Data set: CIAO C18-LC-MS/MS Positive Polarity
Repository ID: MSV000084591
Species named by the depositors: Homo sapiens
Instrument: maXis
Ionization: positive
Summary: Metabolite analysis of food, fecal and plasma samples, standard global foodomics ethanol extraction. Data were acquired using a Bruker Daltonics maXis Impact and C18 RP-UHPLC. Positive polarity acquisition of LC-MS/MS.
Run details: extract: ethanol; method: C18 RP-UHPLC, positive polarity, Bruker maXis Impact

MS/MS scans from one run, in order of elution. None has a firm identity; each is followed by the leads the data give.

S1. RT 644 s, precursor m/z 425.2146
109.1019 190 C8H13+
113.0605 200 C6H9O2+
123.0430 566
123.0811 241 C8H11O+
137.0569 296
165.0917 376 C10H13O2+
177.0889 315 C9H14NaO2+
179.0673 509
181.0833 595 C8H14NaO3+
193.0852 348 C9H14NaO3+
195.0997 390 C9H16NaO3+
209.0793 291
223.0950 212 C10H16NaO4+
235.0940 171 C11H16NaO4+
237.1105 999
253.1417 170 C12H22NaO4+
293.1318 213
295.1508 257
365.1925 173
423.2006 316
423.2314 216
425.2191 249 precursor
ID: C20H34NaO8+; most likely C20H34O8 as [M+Na]+. No structure assigned. Confidence 0.86.

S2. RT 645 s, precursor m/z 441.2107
121.0622 322 C6H10NaO+
123.0420 999
123.0807 328 C8H11O+
137.0589 328
137.0958 232 C9H13O+
139.0746 271
177.0915 321 C11H13O2+
179.0684 356 C8H12NaO3+
181.0834 498 C8H14NaO3+
193.0865 238 C11H13O3+
195.0994 393 C9H16NaO3+
197.0778 321
209.0797 417
221.1141 245
235.1307 279 C12H20NaO3+
237.1111 781
251.1262 256 C12H20NaO4+
255.1228 222
295.1543 223
309.1327 236 C14H22NaO6+
311.1462 230 C14H24NaO6+
439.2290 269
ID: C20H34NaO9+; most likely C20H34O9 as [M+Na]+. No structure assigned. This scan alone may not settle the call. Confidence 0.80.

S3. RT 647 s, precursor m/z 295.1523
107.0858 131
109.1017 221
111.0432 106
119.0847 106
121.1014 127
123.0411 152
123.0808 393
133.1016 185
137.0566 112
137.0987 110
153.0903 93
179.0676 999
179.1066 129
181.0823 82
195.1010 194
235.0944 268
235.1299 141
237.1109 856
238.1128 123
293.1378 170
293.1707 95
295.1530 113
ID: Best ion formula, uncertain: C16H23O5+. The call may need more than this one scan.

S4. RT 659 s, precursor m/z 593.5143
95.0868 142 C7H11+
97.1015 87 C7H13+
109.1014 164 C8H13+
123.0418 147
123.0810 119 C8H11O+
123.1166 101 C9H15+
137.0579 99
137.1351 93
209.0796 112
237.1098 127
239.2353 109
257.2484 81 C16H33O2+
263.2392 81 C18H31O+
295.1515 142
310.3135 127
313.2746 999 C19H37O3+
314.2775 198
323.1474 150
337.2742 804 C21H37O3+
338.2778 206
575.5019 243
576.5099 84
ID: Best ion formula, uncertain: C37H69O5+.

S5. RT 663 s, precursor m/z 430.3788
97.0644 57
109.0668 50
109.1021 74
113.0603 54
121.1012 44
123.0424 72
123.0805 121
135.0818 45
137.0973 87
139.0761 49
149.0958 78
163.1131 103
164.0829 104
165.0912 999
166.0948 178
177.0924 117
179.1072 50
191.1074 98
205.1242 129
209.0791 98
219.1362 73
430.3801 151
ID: Best ion formula, uncertain: C29H49O2+. The selected precursor is its M+1 isotope peak. Confidence 0.57.

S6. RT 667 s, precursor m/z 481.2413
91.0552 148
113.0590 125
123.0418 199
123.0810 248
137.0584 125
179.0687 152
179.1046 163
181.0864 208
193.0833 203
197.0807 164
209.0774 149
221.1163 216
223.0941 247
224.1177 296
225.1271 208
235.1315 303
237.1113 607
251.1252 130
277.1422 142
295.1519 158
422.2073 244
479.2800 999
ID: Low-mass fragments fit 91.0552 C7H7+. No formula scored well. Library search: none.

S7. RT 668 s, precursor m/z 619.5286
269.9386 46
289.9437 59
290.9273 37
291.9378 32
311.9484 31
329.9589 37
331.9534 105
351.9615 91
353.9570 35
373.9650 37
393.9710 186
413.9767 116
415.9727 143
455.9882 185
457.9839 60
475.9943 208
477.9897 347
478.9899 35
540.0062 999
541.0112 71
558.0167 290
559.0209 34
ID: Composition C39H71O5+; not identified further. Some main peaks are unassigned, so the spectrum may be mixed.

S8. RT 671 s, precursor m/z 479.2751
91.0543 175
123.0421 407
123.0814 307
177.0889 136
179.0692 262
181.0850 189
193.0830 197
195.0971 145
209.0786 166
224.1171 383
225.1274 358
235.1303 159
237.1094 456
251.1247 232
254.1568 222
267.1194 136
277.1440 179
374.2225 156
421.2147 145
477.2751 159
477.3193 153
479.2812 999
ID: Low-mass fragments fit 123.0814 C8H11O+, 91.0543 C7H7+. No formula scored well. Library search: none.

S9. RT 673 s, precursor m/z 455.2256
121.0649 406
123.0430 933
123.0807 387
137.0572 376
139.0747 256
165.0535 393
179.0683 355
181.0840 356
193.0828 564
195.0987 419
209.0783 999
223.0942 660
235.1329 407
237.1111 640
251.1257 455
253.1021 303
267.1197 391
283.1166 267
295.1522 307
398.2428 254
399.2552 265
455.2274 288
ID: No formula scored well. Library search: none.

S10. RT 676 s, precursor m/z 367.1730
97.0658 152 C6H9O+
109.1021 183 C8H13+
123.0415 539
123.0795 586 C6H12NaO+
137.0592 181
137.0968 295 C9H13O+
177.0869 190
179.0679 471 C8H12NaO3+
181.0838 249 C8H14NaO3+
183.0643 190 C7H12NaO4+
193.0865 280 C11H13O3+
209.0788 363
223.0948 270 C10H16NaO4+
235.0925 198
237.1096 999
251.1261 172 C12H20NaO4+
277.1432 150
293.1342 138
307.1540 207 C15H24NaO5+ loss of C2H4O2
309.1701 146
365.1951 247
367.1717 277 precursor
ID: Best ion formula, uncertain: C17H28NaO7+. The call may need more than this one scan. Confidence 0.70.

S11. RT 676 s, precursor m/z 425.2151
109.1022 233 C8H13+
123.0417 716
123.0800 298 C8H11O+
124.0878 269
137.0570 222
137.0974 222 C9H13O+
163.0731 235 C8H12NaO2+
177.0892 233 C9H14NaO2+
179.0704 627 C10H11O3+
179.1069 253 C11H15O2+
181.0822 321
193.0843 303 C9H14NaO3+
195.0973 282
197.0786 311 C8H14NaO4+
209.0787 401
235.1302 226 C12H20NaO3+
237.1107 999
251.1246 311
293.1357 209 C14H22NaO5+
295.1524 313 C14H24NaO5+
423.2358 218
425.2177 508 precursor
ID: C20H34NaO8+; most likely C20H34O8 as [M+Na]+. No structure assigned. Confidence 0.88.

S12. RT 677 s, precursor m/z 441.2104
97.0651 323 C6H9O+
121.0634 236 C6H10NaO+
123.0420 999
123.0810 515 C8H11O+
137.0586 350
137.0972 253 C9H13O+
153.0555 199 C8H9O3+
177.0913 222 C11H13O2+
179.0679 272 C8H12NaO3+
181.0832 423 C8H14NaO3+
193.0853 280 C9H14NaO3+
195.0992 361 C9H16NaO3+
197.0790 330 C8H14NaO4+
209.0779 519
221.1152 222 C11H18NaO3+
235.1319 216 C12H20NaO3+
237.1103 631
251.1257 418 C12H20NaO4+
253.1023 201
255.1209 257 C11H20NaO5+
295.1513 300 C14H24NaO5+
439.2312 201
ID: C20H34NaO9+; most likely C20H34O9 as [M+Na]+. No structure assigned. This scan alone may not settle the call. Confidence 0.81.

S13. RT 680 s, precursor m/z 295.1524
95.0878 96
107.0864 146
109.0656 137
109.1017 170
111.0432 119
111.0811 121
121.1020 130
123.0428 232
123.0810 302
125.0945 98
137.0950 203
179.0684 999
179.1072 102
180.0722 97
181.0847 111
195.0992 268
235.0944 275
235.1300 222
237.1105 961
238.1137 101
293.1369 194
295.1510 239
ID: Best ion formula, uncertain: C16H23O5+. The call may need more than this one scan.

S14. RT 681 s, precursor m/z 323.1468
109.0661 133 C7H9O+
109.1022 148 C8H13+
119.0853 122 C9H11+
121.1021 160 C9H13+
123.0822 289
125.0962 111 C8H13O+
137.0954 157 C7H14NaO+
147.1191 159
163.1110 113 C9H16NaO+
177.0900 305 C9H14NaO2+
179.0690 133 C8H12NaO3+
191.0677 191 C9H12NaO3+
193.0844 248 C9H14NaO3+
209.0789 183
235.1313 429 C12H20NaO3+ loss of C3H4O3
237.1102 149
263.1620 120
265.1057 598 C12H18NaO5+ loss of C3H6O
267.1258 101
321.1368 109
321.1617 155
323.1467 999 precursor
ID: Best ion formula, uncertain: C15H24NaO6+. Confidence 0.55.

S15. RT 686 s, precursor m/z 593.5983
109.1009 42 C8H13+
123.0407 69
123.0813 35
165.0890 33
179.1063 48 C11H15O2+
181.0852 32
195.1007 32
209.0786 36
221.1178 32
237.1100 87
249.1083 35
279.1190 36
295.1514 58
307.1556 39
309.3281 184 C20H41N2+
310.3114 999 C20H40NO+
311.3136 187
323.1469 70
325.1596 32
327.3378 276 C20H43N2O+
328.3437 68
593.5943 53 precursor
ID: [M+H]+ of C38H76N2O2; a weak lead is CCCCCCCCCCCCCCCCCC(=O)NCCNC(=O)CCCCCCCCCCCCCCCCC or something close to it. Confidence 0.66.
Possible structures for C38H76N2O2 [M+H]+ (probability): CCCCCCCCCCCCCCCCCC(=O)NCCNC(=O)CCCCCCCCCCCCCCCCC: 66% | N-(2-aminoethyl)-N-octadecanoyloctadecanamide, CCCCCCCCCCCCCCCCCC(=O)N(CCN)C(=O)CCCCCCCCCCCCCCCCC: 3% | CC(C)CCCCCCCCCCCCCCC(=O)NCCNC(=O)CCCCCCCCCCCCCCC(C)C: 3% | other: 28%

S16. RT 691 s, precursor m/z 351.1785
97.0656 107 C6H9O+
123.0420 221
123.0810 301 C8H11O+
123.1180 136 C9H15+
137.0947 133 C7H14NaO+
139.0760 103 C8H11O2+
179.0653 239
179.1068 125 C11H15O2+
181.0861 156 C10H13O3+
193.0836 239 C9H14NaO3+
219.1021 105
221.1177 140 C13H17O3+
235.0961 630 C11H16NaO4+
235.1318 146 C12H20NaO3+
237.1111 246
291.1209 185 C14H20NaO5+ loss of C3H8O
291.1563 176 C15H24NaO4+ loss of C2H4O2
293.1370 999 C14H22NaO5+ loss of C3H6O
294.1385 118
349.1602 232
349.1989 203
351.1772 537 precursor
ID: C17H28NaO6+; most likely C17H28O6 as [M+Na]+. No structure assigned. Confidence 0.70.

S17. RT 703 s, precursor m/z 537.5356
281.2956 164 C18H37N2+
282.2805 999 C18H36NO+
283.2832 189
299.3057 222 C18H39N2O+
300.3095 42
537.5336 30 precursor
ID: [M+H]+ of C34H68N2O2; a weak lead is N-[2-(hexadecanoylamino)ethyl]hexadecanamide, CCCCCCCCCCCCCCCC(=O)NCCNC(=O)CCCCCCCCCCCCCCC or something close to it. Confidence 0.68.
Possible structures for C34H68N2O2 [M+H]+ (probability): N-[2-(hexadecanoylamino)ethyl]hexadecanamide, CCCCCCCCCCCCCCCC(=O)NCCNC(=O)CCCCCCCCCCCCCCC: 68% | other: 32%

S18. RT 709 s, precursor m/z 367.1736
97.0662 170 C6H9O+
107.0851 171 C8H11+
121.0622 278 C6H10NaO+
123.0413 473
123.0817 249 C8H11O+
124.0860 150
125.0211 145 C4H6NaO3+
137.0572 188
137.0961 153 C9H13O+
179.0678 330 C8H12NaO3+
179.1028 217
181.0840 338 C8H14NaO3+
183.0649 255 C9H11O4+
193.0845 305 C9H14NaO3+
195.1007 227 C9H16NaO3+
209.0783 488
235.1295 212
237.1104 999
309.1685 157 C15H26NaO5+ loss of C2H2O2
365.1561 161
365.1945 217
367.1788 213
ID: Best ion formula, uncertain: C17H28NaO7+. The call may need more than this one scan. Confidence 0.70.

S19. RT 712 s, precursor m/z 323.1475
95.0864 153 C7H11+
97.0664 122
121.1016 140 C9H13+
123.0434 113
123.0819 306 C8H11O+
124.0885 123
137.0979 137
153.0535 113 C6H10NaO3+
177.0898 216 C9H14NaO2+
179.0704 122 C10H11O3+
179.1047 127 C9H16NaO2+
191.0685 206 C9H12NaO3+
193.0849 178 C9H14NaO3+
209.0817 123
219.1010 150 C11H16NaO3+
235.1315 564 C12H20NaO3+ loss of C3H4O3
237.1064 166
265.1047 982 C12H18NaO5+ loss of C3H6O
267.1204 182 C12H20NaO5+ loss of C3H4O
321.1684 247
321.2061 120
323.1461 999 precursor
ID: Best ion formula, uncertain: C15H24NaO6+. Confidence 0.52.

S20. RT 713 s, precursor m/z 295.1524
93.0705 88 C7H9+
123.0425 283
123.0808 214 C8H11O+
123.1170 77 C9H15+
137.0574 90
137.0944 115 C7H14NaO+
149.1354 103
163.0762 122
177.0893 86 C9H14NaO2+
179.0690 999 C8H12NaO3+
180.0728 170
193.1220 78
195.0995 116 C9H16NaO3+
207.0995 97 C10H16NaO3+ loss of C4H8O2
223.0957 78 C10H16NaO4+ loss of C4H8O
235.0959 177 C11H16NaO4+ loss of C3H8O
235.1322 114 C12H20NaO3+ loss of C2H4O2
237.1101 938
238.1109 130
293.1363 123
293.1762 116
295.1519 228 precursor
ID: Best ion formula, uncertain: C14H24NaO5+. Confidence 0.80.
Possible structures for C14H24O5 [M+Na]+ (probability): 1,2-bis[(4S)-2,2-dimethyl-1,3-dioxolan-4-yl]but-3-en-2-ol, C=CC(O)(CC1COC(C)(C)O1)C1COC(C)(C)O1: 16% | other: 84%

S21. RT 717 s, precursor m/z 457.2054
97.0649 177 C6H9O+
109.0663 198 C7H9O+
121.0646 183 C8H9O+
123.0427 999
123.0806 210 C8H11O+
137.0581 389
139.0760 196 C8H11O2+
179.0704 168 C10H11O3+
179.1086 334 C11H15O2+
181.0863 255 C10H13O3+
193.0840 445 C9H14NaO3+
195.0986 168
197.0781 578 C8H14NaO4+
209.0799 529
223.0955 204 C10H16NaO4+
235.1284 222
237.1107 430
253.1035 217
255.1224 258
267.1205 332 C12H20NaO5+
295.1516 365 C14H24NaO5+
455.2231 265
ID: Best ion formula, uncertain: C20H34NaO10+. This scan alone may not settle the call. Confidence 0.64.

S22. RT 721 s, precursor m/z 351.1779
109.1017 148 C8H13+
121.0635 240 C6H10NaO+
123.0424 361
123.0825 184
163.0728 147 C8H12NaO2+
179.0682 405 C8H12NaO3+
181.0821 226
193.0835 415 C9H14NaO3+
209.0797 275
223.0946 239 C10H16NaO4+
235.0955 999 C11H16NaO4+
235.1304 332 C12H20NaO3+
237.1075 337
249.1095 146 C12H18NaO4+
251.1296 133 C14H19O4+
291.1213 195 C14H20NaO5+ loss of C3H8O
291.1578 206 C15H24NaO4+ loss of C2H4O2
293.1359 937 C14H22NaO5+ loss of C3H6O
294.1401 143
295.1489 144
349.1990 480
351.1775 571 precursor
ID: C17H28NaO6+; most likely C17H28O6 as [M+Na]+. No structure assigned. Confidence 0.81.
